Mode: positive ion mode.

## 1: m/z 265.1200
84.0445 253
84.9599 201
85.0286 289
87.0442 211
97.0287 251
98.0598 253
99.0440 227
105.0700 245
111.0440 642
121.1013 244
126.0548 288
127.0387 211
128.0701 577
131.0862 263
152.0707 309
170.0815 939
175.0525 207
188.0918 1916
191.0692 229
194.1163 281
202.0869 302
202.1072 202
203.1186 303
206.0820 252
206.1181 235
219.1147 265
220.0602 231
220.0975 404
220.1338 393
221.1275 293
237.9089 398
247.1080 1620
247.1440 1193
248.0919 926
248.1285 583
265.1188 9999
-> Best ion formula, uncertain: C13H17N2O4+. Estimated probability 0.78. tR 64 s.
Peak formulas, by exact mass: 84.0445 = C4H6NO+; 85.0286 = C4H5O2+; 87.0442 = C4H7O2+; 97.0287 = C5H5O2+; 98.0598 = C5H8NO+; 99.0440 = C5H7O2+; 105.0700 = C8H9+; 111.0440 = C6H7O2+; 121.1013 = C9H13+; 126.0548 = C6H8NO2+; 127.0387 = C6H7O3+; 128.0701 = C6H10NO2+; 131.0862 = C10H11+; 152.0707 = C8H10NO2+; 170.0815 = C8H12NO3+; 188.0918 = C8H14NO4+; 191.0692 = C11H11O3+; 202.0869 = C12H12NO2+; 203.1186 = C12H15N2O+; 206.0820 = C11H12NO3+; 206.1181 = C12H16NO2+; 220.0602 = C11H10NO4+; 220.0975 = C12H14NO3+; 221.1275 = C12H17N2O2+; 247.1080 = C13H15N2O3+; 248.0919 = C13H14NO4+; 265.1188 = precursor

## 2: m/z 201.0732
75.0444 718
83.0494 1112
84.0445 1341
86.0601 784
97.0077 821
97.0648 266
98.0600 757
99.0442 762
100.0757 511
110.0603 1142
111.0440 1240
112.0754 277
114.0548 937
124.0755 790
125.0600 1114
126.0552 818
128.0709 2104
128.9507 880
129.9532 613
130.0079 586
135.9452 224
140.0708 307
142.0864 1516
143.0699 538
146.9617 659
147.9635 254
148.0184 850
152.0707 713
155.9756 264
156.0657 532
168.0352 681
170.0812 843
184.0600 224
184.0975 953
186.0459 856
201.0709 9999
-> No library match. No formula scored well. Low-mass fragments fit 84.0445 C4H6NO+, 75.0444 C3H7O2+. tR 65 s.

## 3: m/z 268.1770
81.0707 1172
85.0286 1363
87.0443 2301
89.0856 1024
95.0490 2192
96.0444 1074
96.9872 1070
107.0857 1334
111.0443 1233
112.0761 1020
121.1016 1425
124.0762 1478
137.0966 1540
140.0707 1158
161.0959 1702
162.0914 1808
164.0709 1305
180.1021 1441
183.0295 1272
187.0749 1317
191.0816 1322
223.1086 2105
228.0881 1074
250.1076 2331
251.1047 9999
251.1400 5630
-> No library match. No formula scored well. Low-mass fragments fit 121.1016 C9H13+, 107.0857 C8H11+. tR 67 s.

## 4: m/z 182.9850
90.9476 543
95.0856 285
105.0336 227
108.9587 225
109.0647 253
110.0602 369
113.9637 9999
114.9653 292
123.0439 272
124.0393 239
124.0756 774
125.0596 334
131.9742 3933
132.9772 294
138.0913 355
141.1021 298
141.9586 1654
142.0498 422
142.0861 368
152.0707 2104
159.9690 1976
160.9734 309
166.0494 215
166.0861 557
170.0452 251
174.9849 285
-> Likely inorganic or metal-containing ion. This scan alone may not settle the call. Estimated probability 0.78. tR 60 s.

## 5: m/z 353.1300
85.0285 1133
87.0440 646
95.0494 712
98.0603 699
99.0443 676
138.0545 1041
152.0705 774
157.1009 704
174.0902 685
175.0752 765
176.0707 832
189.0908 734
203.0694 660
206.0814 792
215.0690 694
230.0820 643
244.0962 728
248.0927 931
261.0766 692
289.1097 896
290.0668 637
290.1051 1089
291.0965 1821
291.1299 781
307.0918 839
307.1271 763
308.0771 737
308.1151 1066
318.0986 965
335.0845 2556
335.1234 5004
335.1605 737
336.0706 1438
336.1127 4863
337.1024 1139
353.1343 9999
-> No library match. No formula scored well. Low-mass fragments fit 157.1009 C12H13+, 87.0440 C4H7O2+, 85.0285 C4H5O2+. tR 65 s.

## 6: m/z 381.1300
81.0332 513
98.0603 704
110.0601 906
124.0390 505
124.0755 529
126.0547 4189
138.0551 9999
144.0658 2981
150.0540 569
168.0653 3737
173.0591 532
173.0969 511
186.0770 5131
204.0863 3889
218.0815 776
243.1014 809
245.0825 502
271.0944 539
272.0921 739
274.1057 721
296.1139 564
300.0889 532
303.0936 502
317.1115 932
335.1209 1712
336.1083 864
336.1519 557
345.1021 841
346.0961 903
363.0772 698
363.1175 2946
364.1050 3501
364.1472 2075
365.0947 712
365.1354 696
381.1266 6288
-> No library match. Ranked ion formulas (unconfirmed): C17H21N2O8+ (score 0.74, explains 81%); C18H22FN2O4S+ (score 0.20, explains 88%). If right, neutral C17H20N2O8, [M+H]+. Assuming C17H21N2O8+: main product ions: 364.1050 C17H18NO8+, 363.1175 C17H19N2O7+, 336.1083 C16H18NO7+, 317.1115 C16H17N2O5+, 296.1139 C14H18NO6+, 274.1057 C15H16NO4+, 272.0921 C15H14NO4+, 271.0944 C11H15N2O6+, 245.0825 C14H13O4+, 243.1014 C15H15O3+, 218.0815 C12H12NO3+, 204.0863 C8H14NO5+, 186.0770 C8H12NO4+, 173.0969 C12H13O+, 173.0591 C11H9O2+, 168.0653 C8H10NO3+, 150.0540 C8H8NO2+, 144.0658 C6H10NO3+, 138.0551 C7H8NO2+, 126.0547 C6H8NO2+, 124.0755 C7H10NO+, 124.0390 C6H6NO2+, 110.0601 C6H8NO+, 98.0603 C5H8NO+, 81.0332 C5H5O+. Losses from the precursor: NH3 to 364.1050. tR 65 s.

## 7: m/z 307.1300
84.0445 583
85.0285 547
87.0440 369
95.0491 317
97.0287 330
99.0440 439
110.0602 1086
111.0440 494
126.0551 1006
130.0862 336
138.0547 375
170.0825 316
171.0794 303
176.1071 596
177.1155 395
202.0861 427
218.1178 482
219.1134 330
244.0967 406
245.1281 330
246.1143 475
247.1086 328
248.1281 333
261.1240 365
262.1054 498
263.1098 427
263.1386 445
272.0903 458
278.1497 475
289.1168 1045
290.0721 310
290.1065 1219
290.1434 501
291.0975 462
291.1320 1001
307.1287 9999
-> Best ion formula, uncertain: C15H19N2O5+. The call may need more than this one scan. Estimated probability 0.67. tR 60 s.
Peak formulas, by exact mass: 84.0445 = C4H6NO+; 85.0285 = C4H5O2+; 87.0440 = C4H7O2+; 95.0491 = C6H7O+; 97.0287 = C5H5O2+; 99.0440 = C5H7O2+; 110.0602 = C6H8NO+; 111.0440 = C6H7O2+; 126.0551 = C6H8NO2+; 130.0862 = C6H12NO2+; 138.0547 = C7H8NO2+; 171.0794 = C12H11O+; 176.1071 = C11H14NO+; 177.1155 = C11H15NO+•; 202.0861 = C12H12NO2+; 218.1178 = C13H16NO2+; 219.1134 = C12H15N2O2+; 244.0967 = C14H14NO3+; 245.1281 = C14H17N2O2+; 246.1143 = C14H16NO3+; 247.1086 = C13H15N2O3+; 248.1281 = C14H18NO3+; 261.1240 = C14H17N2O3+; 263.1386 = C14H19N2O3+; 272.0903 = C15H14NO4+; 289.1168 = C15H17N2O4+; 291.0975 = C14H15N2O5+; 307.1287 = precursor

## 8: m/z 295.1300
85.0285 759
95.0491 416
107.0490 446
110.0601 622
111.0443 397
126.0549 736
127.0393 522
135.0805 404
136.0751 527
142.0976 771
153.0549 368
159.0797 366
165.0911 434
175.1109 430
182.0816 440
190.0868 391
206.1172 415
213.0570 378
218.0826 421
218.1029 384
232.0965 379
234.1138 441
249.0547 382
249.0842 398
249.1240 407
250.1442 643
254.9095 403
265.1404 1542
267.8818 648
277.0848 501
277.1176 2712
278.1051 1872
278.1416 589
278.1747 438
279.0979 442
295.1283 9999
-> Best ion formula, uncertain: C14H19N2O5+. This scan alone may not settle the call. Estimated probability 0.69. tR 66 s.
Peak formulas, by exact mass: 85.0285 = C4H5O2+; 95.0491 = C6H7O+; 107.0490 = C7H7O+; 110.0601 = C6H8NO+; 111.0443 = C6H7O2+; 126.0549 = C6H8NO2+; 127.0393 = C6H7O3+; 135.0805 = C9H11O+; 136.0751 = C8H10NO+; 153.0549 = C8H9O3+; 159.0797 = C11H11O+; 165.0911 = C10H13O2+; 175.1109 = C12H15O+; 182.0816 = C9H12NO3+; 190.0868 = C11H12NO2+; 206.1172 = C12H16NO2+; 218.0826 = C12H12NO3+; 218.1029 = C9H16NO5+; 232.0965 = C13H14NO3+; 234.1138 = C13H16NO3+; 249.1240 = C13H17N2O3+; 277.1176 = C14H17N2O4+; 279.0979 = C13H15N2O5+; 295.1283 = precursor

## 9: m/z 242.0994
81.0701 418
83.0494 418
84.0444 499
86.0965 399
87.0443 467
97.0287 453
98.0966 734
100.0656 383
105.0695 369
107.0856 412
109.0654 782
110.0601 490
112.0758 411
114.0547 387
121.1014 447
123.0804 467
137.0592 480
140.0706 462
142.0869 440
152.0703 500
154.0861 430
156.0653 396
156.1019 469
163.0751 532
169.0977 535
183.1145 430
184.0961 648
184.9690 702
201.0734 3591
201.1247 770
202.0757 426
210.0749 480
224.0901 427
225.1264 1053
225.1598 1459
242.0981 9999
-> Ion C9H17NNaO5+, likely [M+Na]+ of C9H17NO5; structure open. Likely class: Organooxygen compounds. This ion alone may not settle the call. Estimated probability 0.86. tR 57 s.
Peak formulas, by exact mass: 81.0701 = C6H9+; 83.0494 = C5H7O+; 84.0444 = C4H6NO+; 86.0965 = C5H12N+; 87.0443 = C4H7O2+; 97.0287 = C5H5O2+; 98.0966 = C6H12N+; 105.0695 = C8H9+; 107.0856 = C8H11+; 109.0654 = C7H9O+; 110.0601 = C6H8NO+; 112.0758 = C6H10NO+; 114.0547 = C5H8NO2+; 121.1014 = C9H13+; 123.0804 = C8H11O+; 137.0592 = C8H9O2+; 140.0706 = C7H10NO2+; 142.0869 = C7H12NO2+; 152.0703 = C8H10NO2+; 154.0861 = C8H12NO2+; 156.0653 = C7H10NO3+; 156.1019 = C8H14NO2+; 184.0961 = C9H14NO3+; 201.0734 = C7H14NaO5+; 210.0749 = C8H13NNaO4+; 224.0901 = C9H15NNaO4+; 242.0981 = precursor

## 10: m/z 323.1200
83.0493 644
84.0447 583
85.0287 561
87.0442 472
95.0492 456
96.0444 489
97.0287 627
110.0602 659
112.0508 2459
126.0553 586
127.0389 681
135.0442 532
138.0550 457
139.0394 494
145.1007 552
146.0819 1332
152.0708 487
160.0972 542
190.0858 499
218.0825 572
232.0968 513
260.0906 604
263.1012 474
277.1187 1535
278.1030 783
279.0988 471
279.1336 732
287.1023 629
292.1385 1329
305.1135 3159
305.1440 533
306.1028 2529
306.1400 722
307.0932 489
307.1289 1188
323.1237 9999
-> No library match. No formula scored well. Low-mass fragments fit 146.0819 C6H12NO3+, 145.1007 C11H13+, 139.0394 C7H7O3+, 87.0442 C4H7O2+, 85.0287 C4H5O2+, 84.0447 C4H6NO+. tR 58 s.

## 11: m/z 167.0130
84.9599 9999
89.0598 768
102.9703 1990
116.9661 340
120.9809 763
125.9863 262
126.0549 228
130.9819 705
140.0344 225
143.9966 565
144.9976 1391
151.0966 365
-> Likely inorganic or metal-containing ion. Estimated probability 0.80. tR 61 s.

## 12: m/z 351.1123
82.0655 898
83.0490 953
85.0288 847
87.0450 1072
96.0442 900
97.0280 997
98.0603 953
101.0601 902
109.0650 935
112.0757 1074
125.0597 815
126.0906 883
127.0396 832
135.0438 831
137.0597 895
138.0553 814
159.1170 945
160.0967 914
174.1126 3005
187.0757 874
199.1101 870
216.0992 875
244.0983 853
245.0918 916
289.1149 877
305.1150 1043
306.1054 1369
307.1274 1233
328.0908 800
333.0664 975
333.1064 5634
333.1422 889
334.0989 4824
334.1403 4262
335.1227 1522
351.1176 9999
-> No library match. No formula scored well. Low-mass fragments fit 159.1170 C12H15+, 127.0396 C6H7O3+, 101.0601 C5H9O2+, 87.0450 C4H7O2+, 85.0288 C4H5O2+, 82.0655 C5H8N+. tR 59 s.

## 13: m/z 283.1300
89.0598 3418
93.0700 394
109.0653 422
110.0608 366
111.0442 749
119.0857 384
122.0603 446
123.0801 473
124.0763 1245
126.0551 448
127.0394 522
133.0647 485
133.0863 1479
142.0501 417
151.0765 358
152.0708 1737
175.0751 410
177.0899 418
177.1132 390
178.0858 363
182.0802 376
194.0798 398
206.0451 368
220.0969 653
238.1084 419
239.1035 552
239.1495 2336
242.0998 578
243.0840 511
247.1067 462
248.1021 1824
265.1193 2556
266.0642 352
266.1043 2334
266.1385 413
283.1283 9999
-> Best ion formula, uncertain: C13H19N2O5+. Estimated probability 0.79. tR 63 s.
Peak formulas, by exact mass: 89.0598 = C4H9O2+; 93.0700 = C7H9+; 109.0653 = C7H9O+; 110.0608 = C6H8NO+; 111.0442 = C6H7O2+; 119.0857 = C9H11+; 122.0603 = C7H8NO+; 123.0801 = C8H11O+; 124.0763 = C7H10NO+; 126.0551 = C6H8NO2+; 127.0394 = C6H7O3+; 133.0647 = C9H9O+; 133.0863 = C6H13O3+; 142.0501 = C6H8NO3+; 151.0765 = C9H11O2+; 152.0708 = C8H10NO2+; 175.0751 = C11H11O2+; 177.0899 = C11H13O2+; 178.0858 = C10H12NO2+; 182.0802 = C9H12NO3+; 206.0451 = C10H8NO4+; 220.0969 = C12H14NO3+; 238.1084 = C12H16NO4+; 239.1035 = C11H15N2O4+; 247.1067 = C13H15N2O3+; 265.1193 = C13H17N2O4+; 283.1283 = precursor

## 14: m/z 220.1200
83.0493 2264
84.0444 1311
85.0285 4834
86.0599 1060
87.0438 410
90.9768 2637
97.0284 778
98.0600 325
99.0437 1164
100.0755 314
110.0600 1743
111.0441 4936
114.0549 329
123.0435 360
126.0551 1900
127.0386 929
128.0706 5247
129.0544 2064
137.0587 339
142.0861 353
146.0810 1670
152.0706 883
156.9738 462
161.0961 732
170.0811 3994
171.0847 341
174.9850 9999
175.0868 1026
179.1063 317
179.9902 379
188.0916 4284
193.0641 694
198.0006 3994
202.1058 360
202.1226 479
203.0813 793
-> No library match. No formula scored well. Low-mass fragments fit 86.0599 C4H8NO+, 85.0285 C4H5O2+, 84.0444 C4H6NO+. tR 63 s.

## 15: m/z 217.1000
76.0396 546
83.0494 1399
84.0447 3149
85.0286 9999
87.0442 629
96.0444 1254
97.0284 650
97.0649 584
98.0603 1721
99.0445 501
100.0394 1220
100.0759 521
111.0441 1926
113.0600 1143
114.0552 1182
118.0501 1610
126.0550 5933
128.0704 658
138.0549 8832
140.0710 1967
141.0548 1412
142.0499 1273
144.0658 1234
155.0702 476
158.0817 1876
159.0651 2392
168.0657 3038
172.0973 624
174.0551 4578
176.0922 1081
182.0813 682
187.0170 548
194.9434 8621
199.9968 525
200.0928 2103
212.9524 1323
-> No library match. No formula scored well. Low-mass fragments fit 114.0552 C5H8NO2+, 100.0394 C4H6NO2+, 99.0445 C5H7O2+, 87.0442 C4H7O2+, 85.0286 C4H5O2+, 84.0447 C4H6NO+, 76.0396 C2H6NO2+. tR 63 s.

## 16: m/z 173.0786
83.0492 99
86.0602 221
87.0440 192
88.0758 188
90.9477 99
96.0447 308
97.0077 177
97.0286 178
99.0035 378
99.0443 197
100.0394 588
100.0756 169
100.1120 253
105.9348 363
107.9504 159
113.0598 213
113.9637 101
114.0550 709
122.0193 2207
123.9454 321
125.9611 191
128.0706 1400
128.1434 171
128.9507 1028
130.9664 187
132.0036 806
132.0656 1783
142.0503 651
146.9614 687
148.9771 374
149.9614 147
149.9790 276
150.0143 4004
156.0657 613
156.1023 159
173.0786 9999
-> Best ion formula, uncertain: C6H14NaO4+. This ion alone may not settle the call. Much of the strong signal is not assigned to this ion. tR 65 s.

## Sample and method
Source given for the study: environmental samples
MS platform: Q Exactive
Preparation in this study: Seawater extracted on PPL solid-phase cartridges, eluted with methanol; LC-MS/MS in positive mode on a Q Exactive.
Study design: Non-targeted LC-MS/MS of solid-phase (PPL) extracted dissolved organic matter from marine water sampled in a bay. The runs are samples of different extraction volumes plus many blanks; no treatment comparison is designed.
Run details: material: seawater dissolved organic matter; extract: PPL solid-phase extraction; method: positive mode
Dataset: Marine DOM Hawaii K-Bay Survey
MassIVE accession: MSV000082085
